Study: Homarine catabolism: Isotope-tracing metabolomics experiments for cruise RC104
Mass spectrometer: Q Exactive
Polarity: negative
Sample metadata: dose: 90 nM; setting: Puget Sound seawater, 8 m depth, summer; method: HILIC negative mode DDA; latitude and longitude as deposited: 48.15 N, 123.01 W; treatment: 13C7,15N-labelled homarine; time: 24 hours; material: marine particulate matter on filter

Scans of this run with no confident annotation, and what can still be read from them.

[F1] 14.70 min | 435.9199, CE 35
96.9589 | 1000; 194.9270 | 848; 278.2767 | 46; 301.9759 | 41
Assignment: Reads as inorganic or metal-containing ion.

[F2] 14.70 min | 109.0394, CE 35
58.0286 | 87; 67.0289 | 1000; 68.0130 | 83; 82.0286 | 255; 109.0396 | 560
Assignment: Mass differences fit HCN to 82.0286, C2H2O to 67.0289.

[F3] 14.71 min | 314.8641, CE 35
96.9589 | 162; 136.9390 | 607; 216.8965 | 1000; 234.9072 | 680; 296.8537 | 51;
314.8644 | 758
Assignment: Reads as inorganic or metal-containing ion. The spectrum may be mixed.

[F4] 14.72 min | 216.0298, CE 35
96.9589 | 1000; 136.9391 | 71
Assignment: Reads as inorganic or metal-containing ion.

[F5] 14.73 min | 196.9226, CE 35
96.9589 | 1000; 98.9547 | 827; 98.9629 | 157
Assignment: Reads as inorganic or metal-containing ion.

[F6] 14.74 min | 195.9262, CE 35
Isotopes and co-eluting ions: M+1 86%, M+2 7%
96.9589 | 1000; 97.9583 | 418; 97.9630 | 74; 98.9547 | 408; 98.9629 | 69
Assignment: Reads as inorganic or metal-containing ion.

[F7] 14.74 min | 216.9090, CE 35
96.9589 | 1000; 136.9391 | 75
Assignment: Reads as inorganic or metal-containing ion. This scan alone may not settle the call.

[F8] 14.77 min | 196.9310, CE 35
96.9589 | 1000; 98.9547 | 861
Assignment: Reads as inorganic or metal-containing ion. The spectrum may be mixed.

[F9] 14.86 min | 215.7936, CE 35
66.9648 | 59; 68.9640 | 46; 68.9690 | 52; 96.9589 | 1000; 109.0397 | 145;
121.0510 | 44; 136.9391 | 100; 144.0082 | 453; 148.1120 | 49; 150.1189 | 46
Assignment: Reads as inorganic or metal-containing ion. The spectrum may be mixed.

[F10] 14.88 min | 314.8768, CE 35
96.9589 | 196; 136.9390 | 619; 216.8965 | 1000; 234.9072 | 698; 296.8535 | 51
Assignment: Reads as inorganic or metal-containing ion.

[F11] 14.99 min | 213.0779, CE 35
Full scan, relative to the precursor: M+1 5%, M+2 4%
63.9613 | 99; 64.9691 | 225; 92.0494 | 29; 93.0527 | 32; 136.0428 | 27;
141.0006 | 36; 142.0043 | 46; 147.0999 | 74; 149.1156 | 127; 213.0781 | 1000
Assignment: Unknown.

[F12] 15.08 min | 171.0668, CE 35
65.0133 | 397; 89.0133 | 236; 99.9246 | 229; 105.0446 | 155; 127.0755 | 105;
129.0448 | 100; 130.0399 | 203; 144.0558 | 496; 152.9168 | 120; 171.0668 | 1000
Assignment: Best ion formula, uncertain: C9H7N4-. This spectrum alone may not be enough to confirm it.

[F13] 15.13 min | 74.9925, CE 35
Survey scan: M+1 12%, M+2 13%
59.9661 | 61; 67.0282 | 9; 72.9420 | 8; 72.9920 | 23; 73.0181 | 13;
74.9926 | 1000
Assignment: Reads as inorganic or metal-containing ion. This scan alone may not settle the call.

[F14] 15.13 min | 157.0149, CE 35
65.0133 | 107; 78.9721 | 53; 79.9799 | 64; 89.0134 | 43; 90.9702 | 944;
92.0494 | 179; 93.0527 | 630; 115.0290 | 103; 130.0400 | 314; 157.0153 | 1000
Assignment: Best ion formula, uncertain: C6H5O5-. This ion alone may not settle the call. Some main peaks are unassigned, so the spectrum may be mixed. The spectrum may be mixed.

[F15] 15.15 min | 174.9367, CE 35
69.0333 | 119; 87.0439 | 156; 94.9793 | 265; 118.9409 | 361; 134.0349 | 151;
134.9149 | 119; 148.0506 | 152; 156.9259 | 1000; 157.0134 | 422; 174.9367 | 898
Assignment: Mass differences fit H2O to 156.9259, SO3 to 94.9793.

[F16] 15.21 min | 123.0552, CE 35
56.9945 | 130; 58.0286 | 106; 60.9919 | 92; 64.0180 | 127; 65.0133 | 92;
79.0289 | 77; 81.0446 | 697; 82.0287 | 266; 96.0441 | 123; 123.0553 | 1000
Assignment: Mass differences fit HCN to 96.0441, C2H2O to 81.0446.

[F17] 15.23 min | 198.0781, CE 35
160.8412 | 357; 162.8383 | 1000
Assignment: Best ion formula, uncertain: C10H8N5-. This scan alone may not settle the call. Some main peaks are unassigned, so the spectrum may be mixed.

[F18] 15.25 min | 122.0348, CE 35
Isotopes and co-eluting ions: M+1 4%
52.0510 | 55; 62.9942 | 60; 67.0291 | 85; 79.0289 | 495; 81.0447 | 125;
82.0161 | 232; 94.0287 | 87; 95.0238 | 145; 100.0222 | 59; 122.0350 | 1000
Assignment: Mass differences fit HCN to 95.0238, HNCO to 79.0289.

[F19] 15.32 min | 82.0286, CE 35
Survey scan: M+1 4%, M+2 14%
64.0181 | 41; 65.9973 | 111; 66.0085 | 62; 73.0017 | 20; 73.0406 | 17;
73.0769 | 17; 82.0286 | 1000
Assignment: Mass differences fit H2O to 64.0181.

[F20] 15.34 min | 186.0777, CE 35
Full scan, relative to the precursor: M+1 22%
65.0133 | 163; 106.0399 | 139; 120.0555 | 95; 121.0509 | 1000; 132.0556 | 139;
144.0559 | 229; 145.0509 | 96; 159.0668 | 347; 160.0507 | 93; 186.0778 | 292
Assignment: Ion formula C9H8N5-; adduct and structure open. This scan alone may not settle the call.

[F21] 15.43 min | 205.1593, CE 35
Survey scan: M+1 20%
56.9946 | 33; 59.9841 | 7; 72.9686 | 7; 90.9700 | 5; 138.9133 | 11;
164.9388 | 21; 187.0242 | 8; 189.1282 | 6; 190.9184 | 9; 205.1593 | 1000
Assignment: Best ion formula, uncertain: C14H21O-. This scan alone may not settle the call.

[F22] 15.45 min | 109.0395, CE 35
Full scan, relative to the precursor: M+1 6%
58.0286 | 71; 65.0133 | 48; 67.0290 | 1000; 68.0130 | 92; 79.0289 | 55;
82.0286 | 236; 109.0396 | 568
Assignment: Mass differences fit HCN to 82.0286, C2H2O to 67.0290.

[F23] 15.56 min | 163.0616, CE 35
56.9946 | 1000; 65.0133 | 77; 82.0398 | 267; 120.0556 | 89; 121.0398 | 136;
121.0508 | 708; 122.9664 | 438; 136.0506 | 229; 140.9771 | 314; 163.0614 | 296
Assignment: Mass differences fit C2H2O to 121.0508. The spectrum may be mixed.

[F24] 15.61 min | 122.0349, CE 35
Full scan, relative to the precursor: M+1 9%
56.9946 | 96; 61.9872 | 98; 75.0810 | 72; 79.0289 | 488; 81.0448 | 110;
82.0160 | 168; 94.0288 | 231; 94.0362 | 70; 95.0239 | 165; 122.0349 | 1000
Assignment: Mass differences fit HCN to 95.0239, HNCO to 79.0289.

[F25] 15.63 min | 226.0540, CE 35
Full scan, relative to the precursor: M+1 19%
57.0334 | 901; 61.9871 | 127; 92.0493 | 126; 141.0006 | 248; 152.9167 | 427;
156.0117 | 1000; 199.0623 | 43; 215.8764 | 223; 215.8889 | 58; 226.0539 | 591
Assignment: Best ion formula, uncertain: C10H12NO3S-. This spectrum alone may not be enough to confirm it.

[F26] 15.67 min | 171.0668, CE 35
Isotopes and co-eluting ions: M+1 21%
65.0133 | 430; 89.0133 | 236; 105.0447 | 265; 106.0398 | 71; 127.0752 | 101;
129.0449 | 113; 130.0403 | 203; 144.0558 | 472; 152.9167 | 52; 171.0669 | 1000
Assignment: Best ion formula, uncertain: C9H7N4-. This spectrum alone may not be enough to confirm it.

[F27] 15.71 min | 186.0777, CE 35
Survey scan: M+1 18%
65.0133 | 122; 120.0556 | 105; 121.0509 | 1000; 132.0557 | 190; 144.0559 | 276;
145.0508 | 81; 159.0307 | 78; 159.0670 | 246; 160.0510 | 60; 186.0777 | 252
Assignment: Ion formula C9H8N5-; adduct and structure open. This scan alone may not settle the call.

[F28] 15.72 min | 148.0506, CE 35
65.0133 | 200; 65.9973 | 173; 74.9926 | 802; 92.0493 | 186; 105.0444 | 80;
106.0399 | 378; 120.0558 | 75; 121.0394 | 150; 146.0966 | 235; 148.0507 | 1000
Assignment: Mass differences fit HCN to 121.0394, C2H2O to 106.0399, HNCO to 105.0444.

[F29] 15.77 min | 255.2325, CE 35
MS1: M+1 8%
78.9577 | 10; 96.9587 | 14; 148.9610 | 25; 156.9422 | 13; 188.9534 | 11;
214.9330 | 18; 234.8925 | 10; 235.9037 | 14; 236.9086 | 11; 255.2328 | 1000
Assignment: Ion C16H31O2-, likely [M-H]- of C16H32O2; structure open.

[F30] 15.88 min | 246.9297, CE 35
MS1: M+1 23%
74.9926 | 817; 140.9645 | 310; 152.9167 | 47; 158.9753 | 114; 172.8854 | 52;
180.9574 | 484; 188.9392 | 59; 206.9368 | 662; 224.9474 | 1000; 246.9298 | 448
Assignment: Reads as inorganic or metal-containing ion.

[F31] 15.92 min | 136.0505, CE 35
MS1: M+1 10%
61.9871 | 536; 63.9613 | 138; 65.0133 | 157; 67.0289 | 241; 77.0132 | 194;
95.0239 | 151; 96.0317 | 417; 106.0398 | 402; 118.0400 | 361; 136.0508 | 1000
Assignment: Mass differences fit H2O to 118.0400, CH2O to 106.0398.

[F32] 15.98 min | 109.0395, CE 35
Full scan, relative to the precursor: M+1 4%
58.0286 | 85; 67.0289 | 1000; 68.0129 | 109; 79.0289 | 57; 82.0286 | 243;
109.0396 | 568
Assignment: Mass differences fit HCN to 82.0286, C2H2O to 67.0289.

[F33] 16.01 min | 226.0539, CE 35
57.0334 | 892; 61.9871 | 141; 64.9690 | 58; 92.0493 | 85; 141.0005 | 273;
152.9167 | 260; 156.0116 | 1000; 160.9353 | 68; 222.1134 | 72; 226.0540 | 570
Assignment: Best ion formula, uncertain: C10H12NO3S-. This spectrum alone may not be enough to confirm it.

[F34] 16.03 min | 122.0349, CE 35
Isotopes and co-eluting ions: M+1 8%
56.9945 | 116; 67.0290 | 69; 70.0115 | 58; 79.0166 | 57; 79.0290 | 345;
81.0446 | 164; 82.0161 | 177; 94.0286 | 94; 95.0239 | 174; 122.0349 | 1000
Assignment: Mass differences fit HCN to 95.0239, HNCO to 79.0290.
